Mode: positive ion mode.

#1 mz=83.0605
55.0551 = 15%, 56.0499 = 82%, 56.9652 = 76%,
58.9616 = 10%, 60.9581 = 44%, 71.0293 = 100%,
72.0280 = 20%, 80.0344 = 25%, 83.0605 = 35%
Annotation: Composition C4H7N2+; not identified further. This scan alone may not settle the call. Much of the strong signal is not assigned to this ion. Eluted at 2.8 min.

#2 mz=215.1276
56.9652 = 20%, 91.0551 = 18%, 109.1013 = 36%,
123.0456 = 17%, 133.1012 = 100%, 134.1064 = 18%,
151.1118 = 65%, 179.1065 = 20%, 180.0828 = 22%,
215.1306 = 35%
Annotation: Tentatively the lipid FA 11:2;O2 (C11H18O4, [M+H]+). Eluted at 2.8 min.
Peaks:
- 91.0551: C7H7+ (loss of C4H12O4)
- 109.1013: C8H13+ (loss of C3H6O4)
- 133.1012: C10H13+ (loss of CH6O4)
- 151.1118: C10H15O+ (loss of CH2O2 + H2O)
- 179.1065: C11H15O2+ (loss of 2 H2O)

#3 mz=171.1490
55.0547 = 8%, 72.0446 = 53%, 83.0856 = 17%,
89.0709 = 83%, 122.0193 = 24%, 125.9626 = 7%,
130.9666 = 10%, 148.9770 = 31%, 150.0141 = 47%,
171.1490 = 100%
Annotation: Tentatively 3-Cyclohexyl-1,1-dimethylurea, CN(C)C(=O)NC1CCCCC1 (C9H18N2O, [M+H]+). Eluted at 2.7 min.
Peaks:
- 55.0547: C4H7+ (loss of C5H12N2O)
- 72.0446: C3H6NO+ (loss of C6H13N)
- 83.0856: C6H11+ (loss of C3H8N2O)
- 89.0709: C3H9N2O+ (loss of C6H10)
- 171.1490: precursor
Ranked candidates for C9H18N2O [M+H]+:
- 3-Cyclohexyl-1,1-dimethylurea, CN(C)C(=O)NC1CCCCC1, p=0.62
- something else, p=0.38

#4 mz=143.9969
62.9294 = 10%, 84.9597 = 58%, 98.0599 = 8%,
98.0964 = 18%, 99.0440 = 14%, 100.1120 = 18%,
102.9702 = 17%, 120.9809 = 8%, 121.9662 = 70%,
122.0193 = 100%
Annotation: Likely inorganic or metal-containing ion. This scan alone may not settle the call. Eluted at 2.7 min.

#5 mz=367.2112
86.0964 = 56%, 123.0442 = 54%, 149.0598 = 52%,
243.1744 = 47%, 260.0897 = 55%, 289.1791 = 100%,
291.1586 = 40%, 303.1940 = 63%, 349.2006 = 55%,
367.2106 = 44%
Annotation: Mass differences fit H2O to 349.2006, CH2O2 + H2O to 303.1940. Small ions: 86.0964 C5H12N+. Commonly read as 86.0964 (leucine or isoleucine immonium), though other structures fit. Formula candidates: C21H27N4O2+ 0.17. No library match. Eluted at 2.8 min.

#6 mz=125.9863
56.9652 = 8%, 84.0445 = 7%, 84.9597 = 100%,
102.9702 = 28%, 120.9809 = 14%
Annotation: Reads as calcium adduct ion (CaC3H4NO2+). Eluted at 2.6 min.

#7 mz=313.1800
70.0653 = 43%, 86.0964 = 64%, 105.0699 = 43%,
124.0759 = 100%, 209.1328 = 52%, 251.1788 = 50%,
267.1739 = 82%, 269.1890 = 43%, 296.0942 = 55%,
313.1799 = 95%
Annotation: Mass differences fit CO2 to 269.1890, CH2O2 to 267.1739. Small ions: 105.0699 C8H9+, 86.0964 C5H12N+, 70.0653 C4H8N+. Commonly read as 86.0964 (leucine or isoleucine immonium), 70.0653 (proline immonium), though other structures fit. No confident formula. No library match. Eluted at 2.7 min.

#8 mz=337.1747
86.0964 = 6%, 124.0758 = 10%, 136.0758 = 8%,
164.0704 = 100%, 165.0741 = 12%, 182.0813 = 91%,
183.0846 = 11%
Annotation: C17H25N2O5+; most likely C17H24N2O5 as [M+H]+. No structure assigned. This scan alone may not settle the call. Eluted at 2.7 min.
Peaks:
- 86.0964: C5H12N+
- 124.0758: C7H10NO+
- 136.0758: C8H10NO+
- 164.0704: C9H10NO2+ (loss of C8H15NO3)
- 182.0813: C9H12NO3+ (loss of C8H13NO2)

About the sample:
Sample origin: Mus musculus
MS platform: Q-Exactive
Study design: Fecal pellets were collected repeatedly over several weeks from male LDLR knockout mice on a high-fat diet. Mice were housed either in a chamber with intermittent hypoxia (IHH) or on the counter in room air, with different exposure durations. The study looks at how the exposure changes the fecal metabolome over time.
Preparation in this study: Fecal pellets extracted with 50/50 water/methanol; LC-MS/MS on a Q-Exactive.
Treatment: intermittent hypoxia (IHH)
Cage: 2
Extract: 50/50 water/methanol
Genotype: LDLR knockout
Material: feces
Medium: high-fat diet
Setting: In chamber
Latitude and longitude as deposited: 32.84 N, 117.26 W
Dose: 8 weeks
Time: collection 3
Dataset: Mouse Fecal Metabolites
